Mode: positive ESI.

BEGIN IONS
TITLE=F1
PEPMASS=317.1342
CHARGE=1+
128.071 100 C6H10NO2+
257.113 33 C11H17N2O5+ (C2H4O2 lost)
130.050 15 C5H8NO3+
188.092 13 C8H14NO4+
211.108 12 C10H15N2O3+
240.087 10 C11H14NO5+ (C2H7NO2 lost)
194.081 10 C10H12NO3+
317.134 7 C13H21N2O7+ precursor
110.060 5 C6H8NO+
100.076 5 C5H10NO+
142.086 4 C7H12NO2+
239.103 4 C11H15N2O4+ (C2H6O3 lost)
129.074 3
300.108 2
258.116 2
196.097 2
193.097 2
213.123 1
116.071 1
166.086 1
END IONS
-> C13H21N2O7+; most likely C13H20N2O7 as [M+H]+. No structure assigned. Likely class: Carboxylic acids and derivatives. Estimated probability 0.84. Observed at 0.6 min.

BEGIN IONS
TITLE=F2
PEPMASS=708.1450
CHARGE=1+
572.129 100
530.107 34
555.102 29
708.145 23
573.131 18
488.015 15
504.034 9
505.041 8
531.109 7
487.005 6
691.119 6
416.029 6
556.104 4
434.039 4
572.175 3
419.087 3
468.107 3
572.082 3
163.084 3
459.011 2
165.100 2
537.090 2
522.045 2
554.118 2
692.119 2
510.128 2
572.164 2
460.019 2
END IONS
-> Tentative formulas, best first: C36H26N3O13+ (97% of fragment height). Observed at 2.8 min.

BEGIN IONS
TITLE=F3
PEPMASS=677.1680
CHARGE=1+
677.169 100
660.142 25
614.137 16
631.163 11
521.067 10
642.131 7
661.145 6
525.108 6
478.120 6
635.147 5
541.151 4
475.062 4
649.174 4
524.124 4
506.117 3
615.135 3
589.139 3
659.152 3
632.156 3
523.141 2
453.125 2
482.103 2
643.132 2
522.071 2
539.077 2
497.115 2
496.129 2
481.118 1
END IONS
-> Tentative formulas, best first: C26H33N2O19+ (93% of fragment height); C39H25N4O8+ (93% of fragment height). Under C26H33N2O19+: fragments: 660.142 C26H30NO19+, 649.174 C25H33N2O18+, 642.131 C26H28NO18+, 635.147 C25H31O19+, 631.163 C25H31N2O17+, 614.137 C25H28NO17+, 541.151 C19H29N2O16+, 525.108 C19H25O17+, 524.124 C19H26NO16+, 523.141 C19H27N2O15+, 497.115 C18H25O16+, 496.129 C18H26NO15+, 481.118 C18H25O15+, 478.120 C18H24NO14+, 453.125 C17H25O14+. Losses from the precursor: NH3 to 660.142, CO to 649.174, H2O + NH3 to 642.131, CH2O2 to 631.163. Observed at 3.6 min.

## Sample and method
Sample origin: Streptomyces sp.
Instrument: Q Exactive
Sample metadata: medium: ISP-2 agar; material: culture extract; method: C18 reversed phase, positive mode DDA, Q Exactive; extract: methanol; time: 14 days
Study: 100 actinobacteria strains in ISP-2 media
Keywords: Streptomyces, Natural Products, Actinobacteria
